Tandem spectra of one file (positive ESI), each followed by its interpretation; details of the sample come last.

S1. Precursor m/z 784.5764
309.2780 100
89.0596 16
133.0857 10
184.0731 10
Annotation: Ion C40H82NO13+, likely [M+NH4]+ of C40H78O13; structure open. A better scan would help confirm this. (p = 0.87). RT = 400 s.
Candidates for C40H78O13 [M+NH4]+, with the chance of each: CCCCCCCCC=CCCCCCCCC(=O)OCCOCCOCCOCCOCCOCCOCCOCCOCCOCCOCCO (in silico), p=0.16; not listed, p=0.84
Annotated peaks: 89.0596 C4H9O2+; 133.0857 C6H13O3+; 309.2780 C20H37O2+

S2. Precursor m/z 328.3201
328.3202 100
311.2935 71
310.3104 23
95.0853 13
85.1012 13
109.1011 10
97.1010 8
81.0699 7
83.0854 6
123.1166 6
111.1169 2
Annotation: Likely NAE 18:0, CCCCCCCCCCCCCCCCCC(=O)NCCO or a close isomer (C20H41NO2, [M+H]+). Class: Organonitrogen compounds. (p = 0.82). RT = 391 s.
Candidates for C20H41NO2 [M+H]+, with the chance of each: NAE 18:0, CCCCCCCCCCCCCCCCCC(=O)NCCO, p=0.82; not listed, p=0.18
Annotated peaks: 81.0699 C6H9+; 83.0854 C6H11+; 85.1012 C6H13+; 95.0853 C7H11+; 97.1010 C7H13+; 109.1011 C8H13+; 123.1166 C9H15+; 310.3104 C20H40NO+ loss of H2O; 311.2935 C20H39O2+ loss of NH3; 328.3202 C20H42NO2+ precursor

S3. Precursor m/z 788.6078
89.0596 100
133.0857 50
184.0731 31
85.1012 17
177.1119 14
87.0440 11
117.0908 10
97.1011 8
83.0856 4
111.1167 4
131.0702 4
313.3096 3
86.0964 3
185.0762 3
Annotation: Fragments with one fitting formula: 133.0857 C6H13O3+, 117.0908 C6H13O2+, 97.1011 C7H13+, 89.0596 C4H9O2+, 87.0440 C4H7O2+, 85.1012 C6H13+. RT = 410 s

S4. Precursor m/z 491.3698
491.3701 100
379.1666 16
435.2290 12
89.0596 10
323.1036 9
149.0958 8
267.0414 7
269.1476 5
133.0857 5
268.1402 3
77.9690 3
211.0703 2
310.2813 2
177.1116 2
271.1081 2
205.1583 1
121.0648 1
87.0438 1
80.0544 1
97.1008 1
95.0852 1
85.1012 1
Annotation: Best ion formula, uncertain: C28H52NaO5+. A better scan would help confirm this. RT = 402 s

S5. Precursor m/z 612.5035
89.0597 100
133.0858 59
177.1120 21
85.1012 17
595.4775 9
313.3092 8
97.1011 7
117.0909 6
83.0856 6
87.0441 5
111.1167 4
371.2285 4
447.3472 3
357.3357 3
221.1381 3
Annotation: [M+NH4]+ of C32H66O9; a weak lead is CCCCCCCCCCCCCCCCOCCOCCOCCOCCOCCOCCOCCOCCO or something close to it. Class: Organooxygen compounds. (p = 0.54). RT = 417 s.
Candidates for C32H66O9 [M+NH4]+, with the chance of each: CCCCCCCCCCCCCCCCOCCOCCOCCOCCOCCOCCOCCOCCO, p=0.54; not listed, p=0.46
Annotated peaks: 83.0856 C6H11+; 85.1012 C6H13+; 87.0441 C4H7O2+; 97.1011 C7H13+; 111.1167 C8H15+; 117.0909 C6H13O2+; 313.3092 C20H41O2+; 371.2285 C16H35O9+; 595.4775 C32H67O9+ loss of NH3

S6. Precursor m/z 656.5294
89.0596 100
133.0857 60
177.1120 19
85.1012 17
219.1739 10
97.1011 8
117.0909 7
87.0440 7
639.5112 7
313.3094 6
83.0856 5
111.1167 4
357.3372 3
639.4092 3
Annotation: [M+NH4]+ of C34H70O10; a weak lead is CCCCCCCCCCCCCCCCOCCOCCOCCOCCOCCOCCOCCOCCOCCO or something close to it. Class: Organooxygen compounds. (p = 0.67). RT = 416 s.
Candidates for C34H70O10 [M+NH4]+, with the chance of each: CCCCCCCCCCCCCCCCOCCOCCOCCOCCOCCOCCOCCOCCOCCO, p=0.67; not listed, p=0.33
Annotated peaks: 83.0856 C6H11+; 85.1012 C6H13+; 87.0440 C4H7O2+; 97.1011 C7H13+; 111.1167 C8H15+; 117.0909 C6H13O2+; 219.1739 C15H23O+; 313.3094 C20H41O2+

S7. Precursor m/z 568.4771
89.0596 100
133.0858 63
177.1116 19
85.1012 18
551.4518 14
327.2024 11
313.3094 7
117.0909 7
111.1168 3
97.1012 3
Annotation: [M+NH4]+ of C30H62O8; a weak lead is CCCCCCCCCCCCCCCCOCCOCCOCCOCCOCCOCCOCCO or something close to it. Class: Organooxygen compounds. (p = 0.70). RT = 419 s.
Candidates for C30H62O8 [M+NH4]+, with the chance of each: CCCCCCCCCCCCCCCCOCCOCCOCCOCCOCCOCCOCCO, p=0.70; not listed, p=0.30
Annotated peaks: 85.1012 C6H13+; 117.0909 C6H13O2+; 327.2024 C14H31O8+; 551.4518 C30H63O8+ loss of NH3

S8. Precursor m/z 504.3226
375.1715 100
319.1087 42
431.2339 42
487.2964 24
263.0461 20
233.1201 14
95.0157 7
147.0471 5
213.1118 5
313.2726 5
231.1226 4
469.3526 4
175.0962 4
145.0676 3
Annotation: Tentatively CC(C)(C)c1cc2c(c(C(C)(C)C)c1)OP(=O)(O)Oc1c(cc(C(C)(C)C)cc1C(C)(C)C)C2 (C29H43O4P, [M+NH4]+). (p = 0.62). RT = 400 s.
Candidates for C29H43O4P [M+NH4]+, with the chance of each: CC(C)(C)c1cc2c(c(C(C)(C)C)c1)OP(=O)(O)Oc1c(cc(C(C)(C)C)cc1C(C)(C)C)C2, p=0.62; not listed, p=0.38
Annotated peaks: 233.1201 C17H15N+•; 263.0461 C13H12O4P+; 319.1087 C17H20O4P+; 375.1715 C21H28O4P+; 431.2339 C25H36O4P+ loss of C4H11N; 487.2964 C29H44O4P+ loss of NH3

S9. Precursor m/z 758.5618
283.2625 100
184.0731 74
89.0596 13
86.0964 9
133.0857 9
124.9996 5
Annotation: Fragments with one fitting formula: 133.0857 C6H13O3+, 89.0596 C4H9O2+, 86.0964 C5H12N+. RT = 394 s

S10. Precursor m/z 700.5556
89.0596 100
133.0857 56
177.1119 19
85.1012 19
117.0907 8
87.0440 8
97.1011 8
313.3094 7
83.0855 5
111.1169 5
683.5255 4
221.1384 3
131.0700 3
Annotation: [M+NH4]+ of C36H74O11; a weak lead is CCCCCCCCCCCCCCCCOCCOCCOCCOCCOCCOCCOCCOCCOCCOCCO or something close to it. (p = 0.51). RT = 415 s.
Candidates for C36H74O11 [M+NH4]+, with the chance of each: CCCCCCCCCCCCCCCCOCCOCCOCCOCCOCCOCCOCCOCCOCCOCCO, p=0.51; not listed, p=0.49
Annotated peaks: 83.0855 C6H11+; 85.1012 C6H13+; 87.0440 C4H7O2+; 89.0596 C4H9O2+; 97.1011 C7H13+; 111.1169 C8H15+; 117.0907 C6H13O2+; 133.0857 C6H13O3+; 177.1119 C8H17O4+; 313.3094 C20H41O2+

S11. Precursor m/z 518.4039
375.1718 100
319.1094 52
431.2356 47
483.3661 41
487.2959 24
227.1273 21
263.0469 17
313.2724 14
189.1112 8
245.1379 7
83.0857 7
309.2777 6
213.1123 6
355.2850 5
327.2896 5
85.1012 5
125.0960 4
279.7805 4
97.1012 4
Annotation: Ion formula C28H56NO7+; adduct and structure open. A better scan would help confirm this. Some main peaks are unassigned, so the spectrum may be mixed. RT = 411 s

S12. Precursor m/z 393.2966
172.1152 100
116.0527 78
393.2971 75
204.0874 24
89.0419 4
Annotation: Best ion formula, uncertain: C22H42NaO4+. A better scan would help confirm this. Some main peaks are unassigned, so the spectrum may be mixed. RT = 411 s

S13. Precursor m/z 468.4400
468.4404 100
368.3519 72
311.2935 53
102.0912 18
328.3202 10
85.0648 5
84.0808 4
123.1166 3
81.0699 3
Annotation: Likely CCCCCCCCCCCCCCCCCC(=O)OCCN1C(C)(C)CC(O)CC1(C)C or a close isomer (C29H57NO3, [M+H]+). Class: Fatty Acyls. (p = 0.71). RT = 388 s.
Candidates for C29H57NO3 [M+H]+, with the chance of each: CCCCCCCCCCCCCCCCCC(=O)OCCN1C(C)(C)CC(O)CC1(C)C, p=0.71; not listed, p=0.29
Annotated peaks: 84.0808 C5H10N+; 85.0648 C5H9O+; 102.0912 C5H12NO+; 123.1166 C9H15+; 311.2935 C20H39O2+; 328.3202 C20H42NO2+; 368.3519 C23H46NO2+; 468.4404 C29H58NO3+ precursor

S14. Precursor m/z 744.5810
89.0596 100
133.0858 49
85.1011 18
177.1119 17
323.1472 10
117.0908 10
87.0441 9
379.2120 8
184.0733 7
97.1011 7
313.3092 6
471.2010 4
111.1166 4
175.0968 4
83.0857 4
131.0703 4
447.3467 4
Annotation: [M+NH4]+ of C38H78O12; a weak lead is CCCCCCCCCCCCCCCCOCCOCCOCCOCCOCCOCCOCCOCCOCCOCCOCCO or something close to it. Class: Organooxygen compounds. (p = 0.61). RT = 413 s.
Candidates for C38H78O12 [M+NH4]+, with the chance of each: CCCCCCCCCCCCCCCCOCCOCCOCCOCCOCCOCCOCCOCCOCCOCCOCCO, p=0.61; not listed, p=0.39
Annotated peaks: 85.1011 C6H13+; 87.0441 C4H7O2+; 89.0596 C4H9O2+; 97.1011 C7H13+; 111.1166 C8H15+; 117.0908 C6H13O2+; 133.0858 C6H13O3+; 177.1119 C8H17O4+; 313.3092 C20H41O2+; 323.1472 C17H23O6+; 379.2120 C21H31O6+

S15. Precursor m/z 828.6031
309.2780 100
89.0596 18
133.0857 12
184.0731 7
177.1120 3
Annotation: [M+NH4]+ of C42H82O14; a weak lead is CCCCCCCCC=CCCCCCCCC(=O)OCCOCCOCCOCCOCCOCCOCCOCCOCCOCCOCCOCCO or something close to it. (p = 0.68). RT = 399 s.
Candidates for C42H82O14 [M+NH4]+, with the chance of each: CCCCCCCCC=CCCCCCCCC(=O)OCCOCCOCCOCCOCCOCCOCCOCCOCCOCCOCCOCCO, p=0.68; not listed, p=0.32
Annotated peaks: 89.0596 C4H9O2+; 133.0857 C6H13O3+; 309.2780 C20H37O2+

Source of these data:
Source: Homo sapiens
MS platform: Q Exactive
Run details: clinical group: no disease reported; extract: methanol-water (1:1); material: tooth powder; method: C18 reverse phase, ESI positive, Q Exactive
Study: phase2 1000 teeth
Repository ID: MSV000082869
